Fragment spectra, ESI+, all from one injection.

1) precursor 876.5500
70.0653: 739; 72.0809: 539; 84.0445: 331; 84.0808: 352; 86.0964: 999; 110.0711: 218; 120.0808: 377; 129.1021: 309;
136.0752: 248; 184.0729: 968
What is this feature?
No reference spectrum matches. No formula scored well. Small ions: 136.0752 C8H10NO+, 129.1021 C6H13N2O+, 120.0808 C8H10N+, 86.0964 C5H12N+, 84.0808 C5H10N+, 84.0445 C4H6NO+, 72.0809 C4H10N+, 70.0653 C4H8N+. Commonly read as 136.0752 (tyrosine immonium), 120.0808 (phenylalanine immonium), 84.0808 (lysine or pipecolate immonium), though other structures fit. Retention time: 335 s.

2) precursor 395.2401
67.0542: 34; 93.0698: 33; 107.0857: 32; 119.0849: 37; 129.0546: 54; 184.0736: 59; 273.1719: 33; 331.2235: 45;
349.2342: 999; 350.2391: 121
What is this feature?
Best ion formula, uncertain: C20H36NaO6+. (p = 0.71). Retention time: 340 s.

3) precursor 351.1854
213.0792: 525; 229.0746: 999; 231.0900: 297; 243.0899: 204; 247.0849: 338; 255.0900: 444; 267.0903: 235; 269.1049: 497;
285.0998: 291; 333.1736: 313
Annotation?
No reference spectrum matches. No formula scored well. Retention time: 344 s.

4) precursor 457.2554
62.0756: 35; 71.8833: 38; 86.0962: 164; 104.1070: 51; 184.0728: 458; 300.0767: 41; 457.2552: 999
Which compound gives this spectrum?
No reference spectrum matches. No formula scored well. Small ions: 104.1070 C5H14NO+, 86.0962 C5H12N+. Retention time: 345 s.

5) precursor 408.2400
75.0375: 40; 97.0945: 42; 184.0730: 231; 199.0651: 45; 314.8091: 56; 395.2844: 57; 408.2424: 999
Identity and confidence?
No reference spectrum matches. Tentative formulas, best first: C19H38NO6S+ (score 0.10, explains 44%). Retention time: 346 s.

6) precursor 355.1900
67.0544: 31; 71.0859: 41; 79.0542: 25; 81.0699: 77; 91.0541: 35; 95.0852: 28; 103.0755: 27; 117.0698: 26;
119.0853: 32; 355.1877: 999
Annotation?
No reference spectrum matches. Tentative formulas, best first: C22H27O4+ (score 0.78, explains 87%). Small ions: 119.0853 C9H11+, 117.0698 C9H9+, 103.0755 C5H11O2+, 95.0852 C7H11+, 91.0541 C7H7+, 81.0699 C6H9+, 71.0859 C5H11+, 67.0544 C5H7+. Commonly read as 91.0541 (benzyl or tropylium), though other structures fit. Retention time: 349 s.

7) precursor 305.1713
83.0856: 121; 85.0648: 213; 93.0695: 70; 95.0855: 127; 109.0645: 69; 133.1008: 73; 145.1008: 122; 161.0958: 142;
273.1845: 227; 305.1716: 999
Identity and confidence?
Ion C16H26NaO4+, likely [M+Na]+ of C16H26O4; structure open. (p = 0.78). Retention time: 351 s.

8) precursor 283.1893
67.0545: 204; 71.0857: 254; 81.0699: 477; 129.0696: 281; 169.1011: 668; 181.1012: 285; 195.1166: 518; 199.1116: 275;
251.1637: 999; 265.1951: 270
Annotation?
Ion C16H27O4+, likely [M+H]+ of C16H26O4; structure open. Another ion of the same compound would help confirm this. (p = 0.75). Retention time: 351 s.

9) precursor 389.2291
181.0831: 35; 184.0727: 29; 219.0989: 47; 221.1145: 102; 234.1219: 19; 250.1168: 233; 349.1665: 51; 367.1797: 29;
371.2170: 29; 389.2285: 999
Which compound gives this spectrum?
Tentatively the lipid FA 20:4;O3 methyl ester (C21H34O5, [M+Na]+). (p = 0.54). Retention time: 351 s.

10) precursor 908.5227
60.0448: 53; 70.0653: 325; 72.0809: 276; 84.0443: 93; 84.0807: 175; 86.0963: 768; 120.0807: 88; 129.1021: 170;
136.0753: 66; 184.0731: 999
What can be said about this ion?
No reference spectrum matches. No formula scored well. Small ions: 136.0753 C8H10NO+, 129.1021 C6H13N2O+, 120.0807 C8H10N+, 86.0963 C5H12N+, 84.0807 C5H10N+, 84.0443 C4H6NO+, 72.0809 C4H10N+, 70.0653 C4H8N+. Commonly read as 84.0807 (lysine or pipecolate immonium), 70.0653 (proline immonium), though other structures fit. Retention time: 352 s.

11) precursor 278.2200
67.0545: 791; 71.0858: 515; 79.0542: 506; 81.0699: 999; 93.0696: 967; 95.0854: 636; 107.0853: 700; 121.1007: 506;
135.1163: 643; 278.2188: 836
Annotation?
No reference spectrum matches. No formula scored well. Small ions: 95.0854 C7H11+, 81.0699 C6H9+, 71.0858 C5H11+, 67.0545 C5H7+. Retention time: 353 s.

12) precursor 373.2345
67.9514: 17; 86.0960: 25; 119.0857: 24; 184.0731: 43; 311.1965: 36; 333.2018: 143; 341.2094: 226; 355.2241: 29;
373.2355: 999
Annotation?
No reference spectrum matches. No formula scored well. Neutral losses: H2O to 355.2241, CH4O to 341.2094. Small ions: 119.0857 C9H11+, 86.0960 C5H12N+. Retention time: 354 s.

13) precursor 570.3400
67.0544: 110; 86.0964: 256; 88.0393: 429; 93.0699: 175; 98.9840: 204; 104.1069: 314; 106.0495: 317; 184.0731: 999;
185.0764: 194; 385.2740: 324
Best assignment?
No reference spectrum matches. No formula scored well. Small ions: 106.0495 C3H8NO3+, 104.1069 C5H14NO+, 93.0699 C7H9+, 88.0393 C3H6NO2+, 86.0964 C5H12N+, 67.0544 C5H7+. Commonly read as 104.1069 (choline), though other structures fit. Retention time: 356 s.

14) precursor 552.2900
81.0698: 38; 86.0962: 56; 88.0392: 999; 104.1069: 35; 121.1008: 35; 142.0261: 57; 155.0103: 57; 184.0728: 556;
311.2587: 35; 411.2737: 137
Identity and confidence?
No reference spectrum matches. Tentative formulas, best first: C27H42N3O9+ (score 0.25, explains 89%). Small ions: 88.0392 C3H6NO2+, 86.0962 C5H12N+. Retention time: 357 s.

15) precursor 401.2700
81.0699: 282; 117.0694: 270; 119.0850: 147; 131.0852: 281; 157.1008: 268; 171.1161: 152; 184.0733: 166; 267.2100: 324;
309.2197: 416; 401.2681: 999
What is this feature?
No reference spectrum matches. No formula scored well. Small ions: 171.1161 C13H15+, 157.1008 C12H13+, 131.0852 C10H11+, 119.0850 C9H11+, 117.0694 C9H9+, 81.0699 C6H9+. Retention time: 360 s.

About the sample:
Organism or sample type: Mus musculus
Instrument: Q Exactive
Preparation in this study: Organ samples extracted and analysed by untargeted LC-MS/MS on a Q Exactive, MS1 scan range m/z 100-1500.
Sex: female
Material: liver
Project: ABX 3D Mouse Plates 22-28
MassIVE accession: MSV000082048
